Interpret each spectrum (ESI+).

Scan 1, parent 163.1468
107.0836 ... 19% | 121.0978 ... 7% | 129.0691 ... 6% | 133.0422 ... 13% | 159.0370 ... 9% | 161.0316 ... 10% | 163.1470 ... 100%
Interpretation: Tentative composition C12H19+. This scan alone may not settle the call. RT = 499 s

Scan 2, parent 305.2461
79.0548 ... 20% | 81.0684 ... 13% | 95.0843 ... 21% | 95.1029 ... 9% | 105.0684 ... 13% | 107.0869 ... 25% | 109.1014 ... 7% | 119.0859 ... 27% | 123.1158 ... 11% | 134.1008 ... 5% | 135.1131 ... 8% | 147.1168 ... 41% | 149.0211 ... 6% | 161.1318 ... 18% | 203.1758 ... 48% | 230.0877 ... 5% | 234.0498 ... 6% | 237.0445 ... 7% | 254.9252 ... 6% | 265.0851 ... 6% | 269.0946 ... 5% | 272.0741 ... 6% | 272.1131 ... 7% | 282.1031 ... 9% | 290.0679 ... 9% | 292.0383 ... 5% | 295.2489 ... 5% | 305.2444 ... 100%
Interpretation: Tentative composition C20H33O2+. RT = 500 s

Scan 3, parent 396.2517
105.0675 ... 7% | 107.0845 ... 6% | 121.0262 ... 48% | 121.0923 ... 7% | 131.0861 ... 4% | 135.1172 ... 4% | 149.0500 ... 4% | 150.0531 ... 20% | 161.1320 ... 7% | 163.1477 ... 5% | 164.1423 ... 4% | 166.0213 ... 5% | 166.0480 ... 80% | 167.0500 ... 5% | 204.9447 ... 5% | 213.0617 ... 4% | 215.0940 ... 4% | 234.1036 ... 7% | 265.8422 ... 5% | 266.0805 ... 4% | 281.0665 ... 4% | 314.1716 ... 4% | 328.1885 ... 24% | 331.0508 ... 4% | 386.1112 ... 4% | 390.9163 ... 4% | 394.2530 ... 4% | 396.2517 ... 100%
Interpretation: Tentative composition C25H34NO3+. RT = 500 s.
Assigned peaks: 107.0845 C8H11+; 121.0262 C7H5O2+; 135.1172 C10H15+; 150.0531 C8H8NO2+; 161.1320 C12H17+; 163.1477 C12H19+; 164.1423 C11H18N+; 166.0480 C8H8NO3+; 314.1716 C19H24NO3+ loss of C6H10; 328.1885 C20H26NO3+ loss of C5H8; 396.2517 precursor

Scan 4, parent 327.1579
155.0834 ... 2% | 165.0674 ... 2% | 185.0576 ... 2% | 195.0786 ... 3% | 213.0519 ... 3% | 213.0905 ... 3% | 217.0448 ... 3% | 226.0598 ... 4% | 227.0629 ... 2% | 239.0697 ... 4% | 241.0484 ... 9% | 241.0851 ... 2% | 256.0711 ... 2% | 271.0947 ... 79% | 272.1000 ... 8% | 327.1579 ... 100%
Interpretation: Likely formula C20H22O4 ([M+H]+, ion C20H23O4+). RT = 501 s.
Chance of each structure for C20H22O4 [M+H]+: 8% Dipetalin, COc1c2c(c3ccc(=O)oc3c1CC=C(C)C)OC(C)(C)C=C2; 3% COc1c(CC=C(C)C)c2c(c3oc(=O)ccc13)C=CC(C)(C)O2; 89% none of these
Assigned peaks: 195.0786 C14H11O+ loss of C6H12O3; 213.0905 C14H13O2+ loss of C6H10O2; 239.0697 C15H11O3+ loss of C5H12O; 241.0484 C14H9O4+ loss of C6H14; 271.0947 C16H15O4+ loss of C4H8; 327.1579 precursor

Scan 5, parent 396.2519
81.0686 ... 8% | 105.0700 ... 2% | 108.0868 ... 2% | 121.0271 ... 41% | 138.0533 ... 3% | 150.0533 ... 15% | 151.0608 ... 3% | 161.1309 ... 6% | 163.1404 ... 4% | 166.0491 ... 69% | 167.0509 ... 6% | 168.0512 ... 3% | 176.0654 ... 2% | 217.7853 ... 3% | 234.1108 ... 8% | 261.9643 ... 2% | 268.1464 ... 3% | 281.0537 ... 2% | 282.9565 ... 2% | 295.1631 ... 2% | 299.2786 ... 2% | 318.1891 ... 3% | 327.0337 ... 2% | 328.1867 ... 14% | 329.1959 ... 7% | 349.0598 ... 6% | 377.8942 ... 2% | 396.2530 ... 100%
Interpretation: Tentative composition C25H34NO3+. RT = 501 s.
Assigned peaks: 81.0686 C6H9+; 121.0271 C7H5O2+; 138.0533 C7H8NO2+; 150.0533 C8H8NO2+; 161.1309 C12H17+; 166.0491 C8H8NO3+; 234.1108 C13H16NO3+ loss of C12H18; 328.1867 C20H26NO3+ loss of C5H8; 396.2530 precursor

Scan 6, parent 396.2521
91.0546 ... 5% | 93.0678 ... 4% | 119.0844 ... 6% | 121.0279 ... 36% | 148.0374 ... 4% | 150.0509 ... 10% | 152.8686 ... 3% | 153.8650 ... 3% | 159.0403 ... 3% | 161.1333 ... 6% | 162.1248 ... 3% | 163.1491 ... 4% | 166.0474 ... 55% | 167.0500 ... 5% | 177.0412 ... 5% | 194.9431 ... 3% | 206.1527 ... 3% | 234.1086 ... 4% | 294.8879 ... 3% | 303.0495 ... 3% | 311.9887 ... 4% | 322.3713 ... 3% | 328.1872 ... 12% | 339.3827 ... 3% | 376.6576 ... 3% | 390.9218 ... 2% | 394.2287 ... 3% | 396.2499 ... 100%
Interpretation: Tentative composition C25H34NO3+. RT = 502 s.
Assigned peaks: 91.0546 C7H7+; 93.0678 C7H9+; 119.0844 C9H11+; 121.0279 C7H5O2+; 148.0374 C8H6NO2+; 166.0474 C8H8NO3+; 206.1527 C13H20NO+ loss of C12H14O2; 234.1086 C13H16NO3+ loss of C12H18; 328.1872 C20H26NO3+ loss of C5H8; 396.2499 precursor

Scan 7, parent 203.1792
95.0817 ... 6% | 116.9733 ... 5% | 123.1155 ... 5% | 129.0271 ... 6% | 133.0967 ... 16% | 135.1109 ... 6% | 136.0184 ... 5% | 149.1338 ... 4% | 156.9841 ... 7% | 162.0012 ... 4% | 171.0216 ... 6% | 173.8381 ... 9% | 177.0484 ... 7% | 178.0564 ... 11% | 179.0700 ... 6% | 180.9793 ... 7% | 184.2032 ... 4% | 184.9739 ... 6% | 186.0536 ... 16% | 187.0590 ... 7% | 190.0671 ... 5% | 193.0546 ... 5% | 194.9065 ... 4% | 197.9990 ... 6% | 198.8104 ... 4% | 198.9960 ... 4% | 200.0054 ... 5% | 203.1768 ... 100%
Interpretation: Tentative composition C15H23+. This scan alone may not settle the call. RT = 504 s

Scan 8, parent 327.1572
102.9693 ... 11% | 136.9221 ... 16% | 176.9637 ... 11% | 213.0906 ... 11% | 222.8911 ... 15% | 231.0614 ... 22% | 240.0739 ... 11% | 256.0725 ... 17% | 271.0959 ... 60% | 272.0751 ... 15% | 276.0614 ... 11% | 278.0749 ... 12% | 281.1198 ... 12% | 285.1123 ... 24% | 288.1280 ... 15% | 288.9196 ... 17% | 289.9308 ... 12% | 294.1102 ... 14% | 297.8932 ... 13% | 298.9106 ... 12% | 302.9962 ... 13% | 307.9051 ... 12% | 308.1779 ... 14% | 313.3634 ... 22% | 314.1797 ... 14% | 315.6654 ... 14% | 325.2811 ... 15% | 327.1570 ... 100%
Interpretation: Composition C20H23O4+; not identified further. This scan alone may not settle the call. Much of the strong signal is not assigned to this ion. RT = 505 s

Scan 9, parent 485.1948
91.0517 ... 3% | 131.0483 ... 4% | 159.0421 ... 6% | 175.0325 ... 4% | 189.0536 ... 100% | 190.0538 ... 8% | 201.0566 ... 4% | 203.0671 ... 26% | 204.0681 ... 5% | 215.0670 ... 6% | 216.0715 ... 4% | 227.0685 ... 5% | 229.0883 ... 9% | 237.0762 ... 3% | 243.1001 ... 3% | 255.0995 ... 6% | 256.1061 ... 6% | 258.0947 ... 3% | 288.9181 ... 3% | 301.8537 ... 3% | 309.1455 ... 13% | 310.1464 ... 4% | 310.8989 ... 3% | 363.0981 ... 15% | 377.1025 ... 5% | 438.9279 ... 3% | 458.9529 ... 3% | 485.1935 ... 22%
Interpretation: Likely formula C30H28O6 ([M+H]+, ion C30H29O6+). Likely class: Coumarins and derivatives. This scan alone may not settle the call. RT = 506 s.
Assigned peaks: 131.0483 C9H7O+; 159.0421 C10H7O2+; 189.0536 C11H9O3+; 203.0671 C12H11O3+; 215.0670 C13H11O3+; 227.0685 C14H11O3+; 255.0995 C16H15O3+; 309.1455 C20H21O3+ loss of C10H8O3; 485.1935 precursor

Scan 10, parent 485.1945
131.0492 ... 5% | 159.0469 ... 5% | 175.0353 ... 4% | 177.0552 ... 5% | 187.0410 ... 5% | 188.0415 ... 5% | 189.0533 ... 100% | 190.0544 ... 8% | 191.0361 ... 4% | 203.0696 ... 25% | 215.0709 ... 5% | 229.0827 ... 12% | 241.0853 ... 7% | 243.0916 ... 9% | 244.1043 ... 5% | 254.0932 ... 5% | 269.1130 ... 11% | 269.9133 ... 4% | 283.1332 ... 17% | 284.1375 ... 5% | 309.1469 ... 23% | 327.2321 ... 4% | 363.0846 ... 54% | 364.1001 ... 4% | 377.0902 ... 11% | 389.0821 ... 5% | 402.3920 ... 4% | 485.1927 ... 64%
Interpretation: Likely formula C30H28O6 ([M+H]+, ion C30H29O6+). Likely class: Coumarins and derivatives. RT = 507 s.
Assigned peaks: 131.0492 C9H7O+; 189.0533 C11H9O3+; 203.0696 C12H11O3+; 229.0827 C14H13O3+; 241.0853 C15H13O3+; 269.1130 C17H17O3+; 309.1469 C20H21O3+ loss of C10H8O3; 363.0846 C21H15O6+ loss of C9H14; 485.1927 precursor

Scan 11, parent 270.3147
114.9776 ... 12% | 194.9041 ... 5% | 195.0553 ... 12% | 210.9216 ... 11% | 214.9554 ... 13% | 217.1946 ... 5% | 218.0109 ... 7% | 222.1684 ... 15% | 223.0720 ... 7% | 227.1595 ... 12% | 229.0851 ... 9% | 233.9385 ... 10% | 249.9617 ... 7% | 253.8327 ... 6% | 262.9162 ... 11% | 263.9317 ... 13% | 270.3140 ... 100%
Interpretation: Composition C18H40N+; not identified further. This scan alone may not settle the call. Much of the strong signal is not assigned to this ion. RT = 507 s

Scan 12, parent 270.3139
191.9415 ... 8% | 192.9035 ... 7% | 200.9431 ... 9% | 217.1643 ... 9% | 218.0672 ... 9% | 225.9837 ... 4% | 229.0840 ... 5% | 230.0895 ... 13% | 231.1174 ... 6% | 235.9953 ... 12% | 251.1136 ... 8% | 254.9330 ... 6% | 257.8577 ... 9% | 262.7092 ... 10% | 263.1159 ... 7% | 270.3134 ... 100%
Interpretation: Composition C18H40N+; not identified further. This scan alone may not settle the call. RT = 508 s

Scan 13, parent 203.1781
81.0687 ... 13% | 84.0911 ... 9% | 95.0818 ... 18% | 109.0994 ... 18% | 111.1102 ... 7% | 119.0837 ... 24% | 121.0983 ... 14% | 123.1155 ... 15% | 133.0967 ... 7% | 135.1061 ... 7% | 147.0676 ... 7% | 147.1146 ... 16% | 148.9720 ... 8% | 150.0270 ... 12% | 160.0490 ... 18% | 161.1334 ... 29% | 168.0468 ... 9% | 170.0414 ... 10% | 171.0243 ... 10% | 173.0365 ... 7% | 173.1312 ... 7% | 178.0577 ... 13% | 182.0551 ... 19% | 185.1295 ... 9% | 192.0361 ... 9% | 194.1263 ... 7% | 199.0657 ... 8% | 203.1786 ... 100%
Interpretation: Composition C15H23+; not identified further. This scan alone may not settle the call. RT = 510 s

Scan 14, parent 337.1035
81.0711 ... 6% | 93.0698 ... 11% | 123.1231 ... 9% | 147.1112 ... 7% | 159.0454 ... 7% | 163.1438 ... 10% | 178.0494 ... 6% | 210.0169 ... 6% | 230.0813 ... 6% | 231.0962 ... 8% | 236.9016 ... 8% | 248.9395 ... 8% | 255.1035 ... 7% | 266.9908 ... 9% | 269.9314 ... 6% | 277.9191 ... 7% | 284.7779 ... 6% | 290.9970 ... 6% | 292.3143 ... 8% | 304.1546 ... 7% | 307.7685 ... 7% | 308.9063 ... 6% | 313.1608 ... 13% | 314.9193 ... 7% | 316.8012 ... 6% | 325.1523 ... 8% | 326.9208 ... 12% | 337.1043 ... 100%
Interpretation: Low-mass fragments fit 93.0698 C7H9+. RT = 510 s

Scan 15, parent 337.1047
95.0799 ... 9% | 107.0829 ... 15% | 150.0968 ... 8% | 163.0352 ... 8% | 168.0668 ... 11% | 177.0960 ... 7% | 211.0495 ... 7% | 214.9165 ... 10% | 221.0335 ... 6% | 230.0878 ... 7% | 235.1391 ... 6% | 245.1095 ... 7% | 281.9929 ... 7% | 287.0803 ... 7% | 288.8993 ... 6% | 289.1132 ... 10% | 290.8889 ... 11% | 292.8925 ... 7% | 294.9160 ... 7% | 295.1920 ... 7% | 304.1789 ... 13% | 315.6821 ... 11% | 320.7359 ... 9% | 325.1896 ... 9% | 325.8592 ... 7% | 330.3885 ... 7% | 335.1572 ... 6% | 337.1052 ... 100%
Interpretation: Tentative composition C18H18NaO5+. This spectrum alone may not be enough to confirm it. RT = 512 s

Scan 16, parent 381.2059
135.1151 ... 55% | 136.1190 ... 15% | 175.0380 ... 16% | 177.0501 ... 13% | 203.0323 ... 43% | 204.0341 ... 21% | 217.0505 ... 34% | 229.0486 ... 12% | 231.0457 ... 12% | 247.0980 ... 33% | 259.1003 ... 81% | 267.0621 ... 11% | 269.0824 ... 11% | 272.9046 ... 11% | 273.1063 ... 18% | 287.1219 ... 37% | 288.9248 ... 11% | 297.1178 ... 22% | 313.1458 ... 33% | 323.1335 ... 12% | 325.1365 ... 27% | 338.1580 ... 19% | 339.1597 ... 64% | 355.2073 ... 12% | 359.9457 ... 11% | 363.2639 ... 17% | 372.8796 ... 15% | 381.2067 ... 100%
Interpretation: Tentative composition C24H29O4+. This scan alone may not settle the call. RT = 519 s

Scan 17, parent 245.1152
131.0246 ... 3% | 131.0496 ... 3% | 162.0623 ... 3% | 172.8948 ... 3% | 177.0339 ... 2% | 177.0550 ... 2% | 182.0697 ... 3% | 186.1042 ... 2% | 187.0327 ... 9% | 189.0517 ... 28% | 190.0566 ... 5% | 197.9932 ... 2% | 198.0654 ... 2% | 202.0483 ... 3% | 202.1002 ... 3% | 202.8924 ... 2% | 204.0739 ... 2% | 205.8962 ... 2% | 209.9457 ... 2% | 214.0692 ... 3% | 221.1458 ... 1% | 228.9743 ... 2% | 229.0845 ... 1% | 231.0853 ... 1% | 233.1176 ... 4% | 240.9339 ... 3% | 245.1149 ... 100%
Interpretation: Tentative composition C15H17O3+. RT = 520 s.
Chance of each structure for C15H16O3 [M+H]+: 35% Osthole, COc1ccc2ccc(=O)oc2c1CC=C(C)C; 65% none of these
Assigned peaks: 189.0517 C11H9O3+ loss of C4H8; 229.0845 C14H13O3+ loss of CH4; 245.1149 precursor

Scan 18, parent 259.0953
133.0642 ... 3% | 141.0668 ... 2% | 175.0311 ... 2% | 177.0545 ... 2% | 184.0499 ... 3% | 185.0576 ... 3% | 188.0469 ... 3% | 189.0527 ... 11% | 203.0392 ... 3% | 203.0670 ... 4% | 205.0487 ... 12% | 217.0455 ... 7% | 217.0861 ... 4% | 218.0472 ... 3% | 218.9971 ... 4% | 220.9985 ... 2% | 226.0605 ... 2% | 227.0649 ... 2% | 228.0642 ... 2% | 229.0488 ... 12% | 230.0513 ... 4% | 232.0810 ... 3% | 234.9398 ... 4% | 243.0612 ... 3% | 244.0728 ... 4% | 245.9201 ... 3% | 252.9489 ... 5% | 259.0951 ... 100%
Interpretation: Likely formula C15H14O4 ([M+H]+, ion C15H15O4+). RT = 520 s.
Chance of each structure for C15H14O4 [M+H]+: 35% Ptaeroxylin, CC1=CCc2c(cc3oc(C)cc(=O)c3c2O)OC1; 4% CC1=CCc2c(cc(O)c3c(=O)cc(C)oc23)OC1; 61% none of these
Assigned peaks: 133.0642 C9H9O+ loss of C6H6O3; 177.0545 C10H9O3+ loss of C5H6O; 185.0576 C12H9O2+ loss of C3H6O2; 189.0527 C11H9O3+ loss of C4H6O; 203.0670 C12H11O3+ loss of C3H4O; 205.0487 C11H9O4+ loss of C4H6; 217.0861 C13H13O3+ loss of C2H2O; 229.0488 C13H9O4+ loss of C2H6; 243.0612 C14H11O4+ loss of CH4; 259.0951 precursor

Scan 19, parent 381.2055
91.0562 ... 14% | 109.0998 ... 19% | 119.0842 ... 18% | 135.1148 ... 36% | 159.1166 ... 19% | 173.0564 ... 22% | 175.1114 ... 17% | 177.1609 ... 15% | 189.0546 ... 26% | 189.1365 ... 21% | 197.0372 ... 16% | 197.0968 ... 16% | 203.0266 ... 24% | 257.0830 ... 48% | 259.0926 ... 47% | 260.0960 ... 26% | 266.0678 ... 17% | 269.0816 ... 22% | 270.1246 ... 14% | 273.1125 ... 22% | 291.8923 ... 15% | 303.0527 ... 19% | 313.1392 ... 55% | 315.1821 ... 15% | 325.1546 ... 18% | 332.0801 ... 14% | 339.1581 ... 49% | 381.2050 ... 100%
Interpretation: Tentative composition C24H29O4+. This scan alone may not settle the call. RT = 521 s

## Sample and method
Organism or sample type: Citrus sinensis
Instrument: maXis 4G
Preparation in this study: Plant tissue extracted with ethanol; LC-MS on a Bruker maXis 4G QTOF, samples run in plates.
Hlb disease rating: 3
Genotype: rootstock: Sour Orange
Material: Budwood
Health: Sick
Strain: Parson Brown
Study: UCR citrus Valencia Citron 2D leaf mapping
